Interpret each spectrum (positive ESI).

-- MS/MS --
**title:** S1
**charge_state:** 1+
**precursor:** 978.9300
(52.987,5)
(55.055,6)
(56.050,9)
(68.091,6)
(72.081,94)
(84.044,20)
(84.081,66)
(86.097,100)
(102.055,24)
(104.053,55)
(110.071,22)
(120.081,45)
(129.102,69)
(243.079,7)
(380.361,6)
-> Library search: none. No formula scored well. Small ions: 129.102 C6H13N2O+, 120.081 C8H10N+, 110.071 C5H8N3+, 102.055 C4H8NO2+, 86.097 C5H12N+, 84.081 C5H10N+, 84.044 C4H6NO+, 72.081 C4H10N+, 56.050 C3H6N+, 55.055 C4H7+. Possible markers: 120.081 (phenylalanine immonium), 110.071 (histidine immonium), 86.097 (leucine or isoleucine immonium). RT = 4.4 min

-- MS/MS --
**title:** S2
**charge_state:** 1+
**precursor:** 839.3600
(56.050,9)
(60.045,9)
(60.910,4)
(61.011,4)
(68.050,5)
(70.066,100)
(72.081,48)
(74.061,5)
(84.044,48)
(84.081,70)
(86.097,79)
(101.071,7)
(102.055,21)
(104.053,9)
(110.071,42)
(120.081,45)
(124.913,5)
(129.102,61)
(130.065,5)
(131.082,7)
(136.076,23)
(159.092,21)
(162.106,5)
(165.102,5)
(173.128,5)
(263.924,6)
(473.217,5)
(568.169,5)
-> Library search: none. No formula scored well. Small ions: 165.102 C9H13N2O+, 159.092 C10H11N2+, 136.076 C8H10NO+, 131.082 C5H11N2O2+, 130.065 C9H8N+, 129.102 C6H13N2O+, 120.081 C8H10N+, 110.071 C5H8N3+, 102.055 C4H8NO2+, 101.071 C4H9N2O+, 86.097 C5H12N+, 84.081 C5H10N+, 84.044 C4H6NO+, 72.081 C4H10N+, 70.066 C4H8N+, 68.050 C4H6N+, 60.045 C2H6NO+, 56.050 C3H6N+. Possible markers: 159.092 (tryptophan immonium), 136.076 (tyrosine immonium), 120.081 (phenylalanine immonium). RT = 5.0 min

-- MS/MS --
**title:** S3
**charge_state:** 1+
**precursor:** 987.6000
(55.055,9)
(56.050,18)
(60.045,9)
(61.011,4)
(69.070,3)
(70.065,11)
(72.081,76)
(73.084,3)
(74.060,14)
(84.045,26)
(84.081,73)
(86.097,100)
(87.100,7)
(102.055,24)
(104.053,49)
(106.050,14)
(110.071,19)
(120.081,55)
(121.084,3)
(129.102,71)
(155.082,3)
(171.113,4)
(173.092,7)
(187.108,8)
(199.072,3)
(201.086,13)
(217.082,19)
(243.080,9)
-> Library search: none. No formula scored well. Small ions: 173.092 C7H13N2O3+, 129.102 C6H13N2O+, 120.081 C8H10N+, 110.071 C5H8N3+, 106.050 C3H8NO3+, 102.055 C4H8NO2+, 86.097 C5H12N+, 84.081 C5H10N+, 84.045 C4H6NO+, 74.060 C3H8NO+, 72.081 C4H10N+, 70.065 C4H8N+, 60.045 C2H6NO+, 56.050 C3H6N+, 55.055 C4H7+. Possible markers: 120.081 (phenylalanine immonium), 110.071 (histidine immonium), 86.097 (leucine or isoleucine immonium). RT = 5.0 min

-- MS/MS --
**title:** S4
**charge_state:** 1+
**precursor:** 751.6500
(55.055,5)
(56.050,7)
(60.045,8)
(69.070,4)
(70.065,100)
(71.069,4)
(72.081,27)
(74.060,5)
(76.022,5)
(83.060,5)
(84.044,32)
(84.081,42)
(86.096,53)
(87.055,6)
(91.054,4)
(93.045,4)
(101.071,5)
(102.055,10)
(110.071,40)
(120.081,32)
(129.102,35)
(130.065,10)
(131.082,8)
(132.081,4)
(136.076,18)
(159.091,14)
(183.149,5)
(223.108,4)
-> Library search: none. No formula scored well. Small ions: 159.091 C10H11N2+, 136.076 C8H10NO+, 131.082 C5H11N2O2+, 130.065 C9H8N+, 129.102 C6H13N2O+, 120.081 C8H10N+, 110.071 C5H8N3+, 102.055 C4H8NO2+, 101.071 C4H9N2O+, 87.055 C3H7N2O+, 86.096 C5H12N+, 84.081 C5H10N+, 84.044 C4H6NO+, 74.060 C3H8NO+, 72.081 C4H10N+, 70.065 C4H8N+, 60.045 C2H6NO+, 56.050 C3H6N+, 55.055 C4H7+. Possible markers: 136.076 (tyrosine immonium), 120.081 (phenylalanine immonium), 110.071 (histidine immonium). RT = 4.7 min

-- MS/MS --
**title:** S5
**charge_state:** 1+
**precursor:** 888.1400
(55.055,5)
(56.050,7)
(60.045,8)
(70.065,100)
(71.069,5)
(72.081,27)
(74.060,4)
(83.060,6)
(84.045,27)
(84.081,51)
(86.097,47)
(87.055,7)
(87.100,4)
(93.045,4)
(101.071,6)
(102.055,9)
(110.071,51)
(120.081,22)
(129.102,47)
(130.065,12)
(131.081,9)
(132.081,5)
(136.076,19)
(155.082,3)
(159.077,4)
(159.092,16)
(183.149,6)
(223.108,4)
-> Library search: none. No formula scored well. Small ions: 159.092 C10H11N2+, 136.076 C8H10NO+, 131.081 C5H11N2O2+, 130.065 C9H8N+, 129.102 C6H13N2O+, 120.081 C8H10N+, 110.071 C5H8N3+, 102.055 C4H8NO2+, 101.071 C4H9N2O+, 87.055 C3H7N2O+, 86.097 C5H12N+, 84.081 C5H10N+, 84.045 C4H6NO+, 83.060 C4H7N2+, 72.081 C4H10N+, 70.065 C4H8N+, 60.045 C2H6NO+, 56.050 C3H6N+, 55.055 C4H7+. Possible markers: 159.092 (tryptophan immonium), 136.076 (tyrosine immonium), 120.081 (phenylalanine immonium). RT = 4.7 min

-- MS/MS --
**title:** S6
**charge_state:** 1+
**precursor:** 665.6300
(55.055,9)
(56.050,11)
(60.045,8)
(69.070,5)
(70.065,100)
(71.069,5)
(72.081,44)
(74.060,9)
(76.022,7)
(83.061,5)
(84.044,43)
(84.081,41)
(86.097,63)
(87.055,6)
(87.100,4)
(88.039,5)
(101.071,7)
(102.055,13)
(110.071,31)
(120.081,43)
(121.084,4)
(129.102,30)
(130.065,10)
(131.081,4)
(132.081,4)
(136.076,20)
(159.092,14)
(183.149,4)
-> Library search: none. Candidate ion formulas, none certain: C40H81N4O3+ (97% of fragment height). Small ions: 159.092 C10H11N2+, 136.076 C8H10NO+, 130.065 C9H8N+, 129.102 C6H13N2O+, 120.081 C8H10N+, 110.071 C5H8N3+, 102.055 C4H8NO2+, 101.071 C4H9N2O+, 87.055 C3H7N2O+, 86.097 C5H12N+, 84.081 C5H10N+, 84.044 C4H6NO+, 74.060 C3H8NO+, 72.081 C4H10N+, 70.065 C4H8N+, 60.045 C2H6NO+, 56.050 C3H6N+, 55.055 C4H7+. Possible markers: 136.076 (tyrosine immonium), 120.081 (phenylalanine immonium), 110.071 (histidine immonium). RT = 4.7 min

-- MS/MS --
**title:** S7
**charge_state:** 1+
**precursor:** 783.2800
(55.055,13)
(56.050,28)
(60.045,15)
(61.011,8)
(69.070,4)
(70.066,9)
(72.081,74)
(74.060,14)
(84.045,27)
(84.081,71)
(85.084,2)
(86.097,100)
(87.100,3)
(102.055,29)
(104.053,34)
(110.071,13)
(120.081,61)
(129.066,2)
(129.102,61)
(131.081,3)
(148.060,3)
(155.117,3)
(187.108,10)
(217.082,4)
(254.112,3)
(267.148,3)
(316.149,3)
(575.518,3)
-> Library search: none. No formula scored well. Small ions: 129.102 C6H13N2O+, 120.081 C8H10N+, 110.071 C5H8N3+, 102.055 C4H8NO2+, 86.097 C5H12N+, 84.081 C5H10N+, 84.045 C4H6NO+, 74.060 C3H8NO+, 72.081 C4H10N+, 70.066 C4H8N+, 60.045 C2H6NO+, 56.050 C3H6N+, 55.055 C4H7+. Possible markers: 120.081 (phenylalanine immonium), 86.097 (leucine or isoleucine immonium), 84.081 (lysine or pipecolate immonium). RT = 4.4 min

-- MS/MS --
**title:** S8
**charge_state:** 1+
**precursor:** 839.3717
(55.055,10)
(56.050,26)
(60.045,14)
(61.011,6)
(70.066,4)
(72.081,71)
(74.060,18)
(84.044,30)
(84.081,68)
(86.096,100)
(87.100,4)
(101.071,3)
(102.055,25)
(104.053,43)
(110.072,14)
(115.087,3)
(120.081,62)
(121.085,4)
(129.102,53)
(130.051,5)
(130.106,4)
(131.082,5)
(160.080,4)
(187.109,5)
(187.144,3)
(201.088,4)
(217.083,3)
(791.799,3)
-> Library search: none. No formula scored well. Small ions: 131.082 C5H11N2O2+, 129.102 C6H13N2O+, 120.081 C8H10N+, 102.055 C4H8NO2+, 86.096 C5H12N+, 84.081 C5H10N+, 84.044 C4H6NO+, 74.060 C3H8NO+, 72.081 C4H10N+, 60.045 C2H6NO+, 56.050 C3H6N+. Possible markers: 120.081 (phenylalanine immonium), 86.096 (leucine or isoleucine immonium), 84.081 (lysine or pipecolate immonium). RT = 4.5 min

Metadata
Species: Mus musculus
MS platform: Q Exactive
Study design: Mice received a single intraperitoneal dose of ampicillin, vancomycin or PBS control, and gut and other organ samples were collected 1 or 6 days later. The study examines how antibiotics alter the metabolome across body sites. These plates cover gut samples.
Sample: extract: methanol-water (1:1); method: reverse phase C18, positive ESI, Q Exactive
Dataset: ABX 3D Mouse Plates 1-16
Repository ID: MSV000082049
